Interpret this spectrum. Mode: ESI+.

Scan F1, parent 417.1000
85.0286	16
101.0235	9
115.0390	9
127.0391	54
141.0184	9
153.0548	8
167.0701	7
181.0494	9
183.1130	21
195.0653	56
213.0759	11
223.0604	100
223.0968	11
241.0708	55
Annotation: Ion formula probably C17H21O12+. A better scan would help confirm this. Confidence 0.63. tR 1.1 min.
Annotated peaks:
- 85.0286 C4H5O2+
- 101.0235 C4H5O3+
- 115.0390 C5H7O3+
- 127.0391 C6H7O3+
- 141.0184 C6H5O4+
- 153.0548 C8H9O3+
- 167.0701 C9H11O3+
- 181.0494 C9H9O4+
- 195.0653 C10H11O4+
- 213.0759 C10H13O5+
- 223.0604 C11H11O5+
- 223.0968 C12H15O4+
- 241.0708 C11H13O6+

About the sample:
Organism or sample type: Homo sapiens
MS platform: Q Exactive
Extract: methanol
Method: C18 positive ESI, Q Exactive
Clinical group: healthy
Material: urine
Data set: Amerindians UrbanizationGradient
